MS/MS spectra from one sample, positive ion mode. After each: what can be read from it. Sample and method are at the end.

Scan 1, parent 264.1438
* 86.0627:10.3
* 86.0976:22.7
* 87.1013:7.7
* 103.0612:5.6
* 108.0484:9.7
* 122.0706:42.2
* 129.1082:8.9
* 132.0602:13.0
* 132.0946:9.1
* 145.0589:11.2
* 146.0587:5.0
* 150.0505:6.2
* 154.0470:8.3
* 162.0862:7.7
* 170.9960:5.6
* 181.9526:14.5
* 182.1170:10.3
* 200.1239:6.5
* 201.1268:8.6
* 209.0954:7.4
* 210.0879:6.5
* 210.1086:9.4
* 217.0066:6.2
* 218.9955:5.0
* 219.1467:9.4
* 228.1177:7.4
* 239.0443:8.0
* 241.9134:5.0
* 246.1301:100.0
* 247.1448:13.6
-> Composition C11H22NO6+; not identified further. This scan alone may not settle the call. Eluted at 0.5 min.

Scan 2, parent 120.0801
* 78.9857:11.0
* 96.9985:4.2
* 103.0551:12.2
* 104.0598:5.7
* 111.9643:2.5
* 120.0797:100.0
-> Composition C8H10N+; not identified further. This scan alone may not settle the call. Eluted at 0.7 min.

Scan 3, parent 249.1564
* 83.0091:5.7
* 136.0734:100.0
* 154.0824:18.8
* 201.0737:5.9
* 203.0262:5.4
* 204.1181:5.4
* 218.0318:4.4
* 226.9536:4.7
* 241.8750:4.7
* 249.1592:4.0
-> Best ion formula, uncertain: C12H22N2NaO2+. Eluted at 1.5 min.

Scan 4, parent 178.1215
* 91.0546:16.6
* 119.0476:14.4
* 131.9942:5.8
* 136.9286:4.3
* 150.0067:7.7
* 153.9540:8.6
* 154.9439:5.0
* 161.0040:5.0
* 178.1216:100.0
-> Composition C11H16NO+; not identified further. This scan alone may not settle the call. Eluted at 1.8 min.

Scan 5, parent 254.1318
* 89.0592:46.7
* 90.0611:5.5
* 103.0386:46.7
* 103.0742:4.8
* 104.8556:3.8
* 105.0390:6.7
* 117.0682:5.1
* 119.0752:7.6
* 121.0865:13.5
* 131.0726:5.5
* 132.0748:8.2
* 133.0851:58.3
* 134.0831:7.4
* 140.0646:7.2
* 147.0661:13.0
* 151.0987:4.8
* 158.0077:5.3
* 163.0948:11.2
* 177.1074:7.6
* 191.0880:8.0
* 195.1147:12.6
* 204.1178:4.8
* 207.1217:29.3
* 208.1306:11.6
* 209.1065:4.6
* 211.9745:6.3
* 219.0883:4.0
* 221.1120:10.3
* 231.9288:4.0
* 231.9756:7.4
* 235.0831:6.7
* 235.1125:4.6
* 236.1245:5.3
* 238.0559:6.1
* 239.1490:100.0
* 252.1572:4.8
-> Probably not a sample metabolite as such: magnesium adduct ion, MgC8H21N3O3Na+. Eluted at 1.9 min.

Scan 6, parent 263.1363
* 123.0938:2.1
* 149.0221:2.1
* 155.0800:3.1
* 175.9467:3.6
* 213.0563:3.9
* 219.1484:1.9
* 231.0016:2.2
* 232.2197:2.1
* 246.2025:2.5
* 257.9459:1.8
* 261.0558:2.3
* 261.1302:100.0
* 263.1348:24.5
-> Best ion formula, uncertain: C12H20N2NaO3+. This ion alone may not settle the call. Eluted at 1.9 min.

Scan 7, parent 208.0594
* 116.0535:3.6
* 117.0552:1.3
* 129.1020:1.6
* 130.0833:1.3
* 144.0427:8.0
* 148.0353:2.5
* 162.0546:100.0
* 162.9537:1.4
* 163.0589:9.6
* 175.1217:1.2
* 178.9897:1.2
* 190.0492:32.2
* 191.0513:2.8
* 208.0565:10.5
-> C10H10NO4+; most likely C10H9NO4 as [M+H]+. No structure assigned. This scan alone may not settle the call. Eluted at 2.1 min.

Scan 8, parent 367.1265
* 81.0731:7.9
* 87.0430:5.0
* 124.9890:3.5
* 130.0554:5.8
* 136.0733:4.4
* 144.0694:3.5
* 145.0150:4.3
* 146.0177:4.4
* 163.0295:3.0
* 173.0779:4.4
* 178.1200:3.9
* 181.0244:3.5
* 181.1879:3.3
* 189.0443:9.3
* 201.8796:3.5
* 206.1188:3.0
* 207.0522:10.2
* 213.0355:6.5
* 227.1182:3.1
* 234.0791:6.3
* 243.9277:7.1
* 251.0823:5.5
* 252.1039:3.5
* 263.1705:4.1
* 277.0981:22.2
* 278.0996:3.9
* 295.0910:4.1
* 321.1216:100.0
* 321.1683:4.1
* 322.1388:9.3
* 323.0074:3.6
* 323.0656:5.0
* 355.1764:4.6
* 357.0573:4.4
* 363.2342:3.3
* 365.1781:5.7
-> Best ion formula, uncertain: C20H19N2O5+. This scan alone may not settle the call. Eluted at 2.2 min.

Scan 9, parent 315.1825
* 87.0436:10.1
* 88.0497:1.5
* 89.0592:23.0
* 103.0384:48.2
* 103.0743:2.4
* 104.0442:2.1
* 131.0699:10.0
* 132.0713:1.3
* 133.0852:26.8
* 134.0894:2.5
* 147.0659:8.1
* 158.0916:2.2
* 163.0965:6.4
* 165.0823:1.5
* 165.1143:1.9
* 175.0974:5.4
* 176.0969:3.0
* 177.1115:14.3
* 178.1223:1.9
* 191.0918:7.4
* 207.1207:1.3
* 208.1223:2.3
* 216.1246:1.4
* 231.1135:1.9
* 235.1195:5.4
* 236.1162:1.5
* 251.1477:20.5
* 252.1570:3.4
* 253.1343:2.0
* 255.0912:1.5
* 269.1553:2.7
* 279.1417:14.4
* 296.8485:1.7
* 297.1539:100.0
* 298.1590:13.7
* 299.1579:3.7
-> Probably not a sample metabolite as such: magnesium adduct ion, MgC15H31O3S+. Eluted at 2.2 min.

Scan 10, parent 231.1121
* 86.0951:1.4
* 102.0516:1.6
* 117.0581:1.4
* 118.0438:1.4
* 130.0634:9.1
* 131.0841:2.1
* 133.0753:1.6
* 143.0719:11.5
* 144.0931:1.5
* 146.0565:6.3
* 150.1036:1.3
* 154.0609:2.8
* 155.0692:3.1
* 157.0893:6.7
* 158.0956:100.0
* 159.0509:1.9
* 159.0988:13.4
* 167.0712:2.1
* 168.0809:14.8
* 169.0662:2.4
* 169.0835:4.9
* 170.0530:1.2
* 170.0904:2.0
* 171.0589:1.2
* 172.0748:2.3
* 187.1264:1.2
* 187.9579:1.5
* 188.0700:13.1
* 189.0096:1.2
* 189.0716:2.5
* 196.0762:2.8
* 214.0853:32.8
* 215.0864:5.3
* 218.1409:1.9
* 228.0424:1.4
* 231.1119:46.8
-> [M+H]+ of C13H14N2O2, probably Tetrahydroharman-3-carboxylic acid, CC1NC(C(=O)O)Cc2c1[nH]c1ccccc21. Class: Harmala alkaloids. Eluted at 2.2 min.
Structure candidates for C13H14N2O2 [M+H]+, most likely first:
- 73% Tetrahydroharman-3-carboxylic acid, CC1NC(C(=O)O)Cc2c1[nH]c1ccccc21
- 27% something else

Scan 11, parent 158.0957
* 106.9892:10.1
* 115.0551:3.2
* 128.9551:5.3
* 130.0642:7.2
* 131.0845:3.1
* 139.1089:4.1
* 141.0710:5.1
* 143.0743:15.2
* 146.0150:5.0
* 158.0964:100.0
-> Best ion formula, uncertain: C11H12N+. May be an in-source fragment. Eluted at 2.3 min.

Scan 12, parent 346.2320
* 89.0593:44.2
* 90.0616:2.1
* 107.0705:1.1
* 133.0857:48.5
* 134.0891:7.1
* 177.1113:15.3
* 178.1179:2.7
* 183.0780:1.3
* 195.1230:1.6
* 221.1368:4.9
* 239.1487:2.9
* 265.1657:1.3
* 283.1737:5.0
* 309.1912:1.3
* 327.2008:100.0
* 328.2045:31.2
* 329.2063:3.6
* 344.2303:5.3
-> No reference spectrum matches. No confident formula. By mass alone: 133.0857 C6H13O3+, 89.0593 C4H9O2+. Possible markers: 133.0857 (polyethylene glycol unit), 89.0593 (polyethylene glycol unit). Eluted at 2.4 min.

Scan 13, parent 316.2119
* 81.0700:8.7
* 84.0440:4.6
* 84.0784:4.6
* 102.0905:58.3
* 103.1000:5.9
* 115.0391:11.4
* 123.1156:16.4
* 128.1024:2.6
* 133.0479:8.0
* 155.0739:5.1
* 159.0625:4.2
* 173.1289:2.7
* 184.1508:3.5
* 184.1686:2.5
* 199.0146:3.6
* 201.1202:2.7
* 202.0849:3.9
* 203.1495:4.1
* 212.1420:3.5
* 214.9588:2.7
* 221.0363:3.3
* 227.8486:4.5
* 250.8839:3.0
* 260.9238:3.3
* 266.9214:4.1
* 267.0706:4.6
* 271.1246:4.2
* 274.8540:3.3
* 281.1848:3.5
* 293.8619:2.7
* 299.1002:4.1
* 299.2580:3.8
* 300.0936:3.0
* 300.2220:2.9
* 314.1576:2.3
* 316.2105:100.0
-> Best ion formula, uncertain: C16H30NO5+. Eluted at 2.4 min.
Structure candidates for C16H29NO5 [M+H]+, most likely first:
- 39% COC(=O)CCC(=O)OCCN1C(C)(C)CC(O)CC1(C)C
- 61% something else

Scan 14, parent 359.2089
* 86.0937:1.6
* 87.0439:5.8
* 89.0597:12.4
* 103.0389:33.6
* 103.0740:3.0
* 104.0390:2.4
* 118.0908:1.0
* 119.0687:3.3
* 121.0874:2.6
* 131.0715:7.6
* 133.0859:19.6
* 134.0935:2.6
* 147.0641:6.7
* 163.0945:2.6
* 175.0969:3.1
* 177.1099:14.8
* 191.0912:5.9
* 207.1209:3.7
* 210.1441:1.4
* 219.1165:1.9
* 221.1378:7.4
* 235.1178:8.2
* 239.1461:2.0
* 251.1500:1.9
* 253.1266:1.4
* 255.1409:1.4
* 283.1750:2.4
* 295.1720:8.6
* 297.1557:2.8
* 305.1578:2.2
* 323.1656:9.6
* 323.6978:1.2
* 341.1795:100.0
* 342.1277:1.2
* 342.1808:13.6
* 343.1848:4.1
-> Probably not a sample metabolite as such: magnesium adduct ion, MgC17H35O4S+. Eluted at 2.4 min.

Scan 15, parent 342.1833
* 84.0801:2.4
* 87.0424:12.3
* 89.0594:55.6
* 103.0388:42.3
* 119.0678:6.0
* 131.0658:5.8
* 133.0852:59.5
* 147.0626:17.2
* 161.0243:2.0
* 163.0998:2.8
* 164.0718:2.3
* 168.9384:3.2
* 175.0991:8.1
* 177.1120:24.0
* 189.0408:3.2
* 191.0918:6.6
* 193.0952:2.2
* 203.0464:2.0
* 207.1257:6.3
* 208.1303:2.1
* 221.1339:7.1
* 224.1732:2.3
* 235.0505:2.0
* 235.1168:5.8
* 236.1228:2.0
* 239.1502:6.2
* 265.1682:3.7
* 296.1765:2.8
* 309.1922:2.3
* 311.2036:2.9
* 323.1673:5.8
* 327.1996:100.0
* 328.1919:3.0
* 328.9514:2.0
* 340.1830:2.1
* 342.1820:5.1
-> Probably not a sample metabolite as such: magnesium adduct ion, MgC18H28N3S+. Eluted at 2.4 min.

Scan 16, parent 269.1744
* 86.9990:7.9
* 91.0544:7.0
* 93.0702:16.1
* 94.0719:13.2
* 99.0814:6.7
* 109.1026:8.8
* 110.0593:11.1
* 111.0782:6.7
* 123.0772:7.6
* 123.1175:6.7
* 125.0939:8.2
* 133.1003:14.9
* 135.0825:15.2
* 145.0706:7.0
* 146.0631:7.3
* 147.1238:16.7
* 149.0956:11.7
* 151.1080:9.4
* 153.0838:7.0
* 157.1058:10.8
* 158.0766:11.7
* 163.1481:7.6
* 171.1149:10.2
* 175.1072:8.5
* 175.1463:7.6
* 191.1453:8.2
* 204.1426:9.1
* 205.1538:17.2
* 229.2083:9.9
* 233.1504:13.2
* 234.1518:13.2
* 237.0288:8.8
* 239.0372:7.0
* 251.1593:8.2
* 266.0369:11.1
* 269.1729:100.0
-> C15H25O4+; most likely C15H24O4 as [M+H]+. No structure assigned. Eluted at 2.5 min.

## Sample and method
Source: Homo sapiens
Instrument: maXis
Preparation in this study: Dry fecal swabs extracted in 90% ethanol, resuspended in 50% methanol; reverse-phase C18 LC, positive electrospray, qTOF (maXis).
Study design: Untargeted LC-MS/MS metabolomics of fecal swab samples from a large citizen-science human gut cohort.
Material: feces
Clinical group: healthy
Extract: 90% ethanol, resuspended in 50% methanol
Study: AmericanGut3K dataset
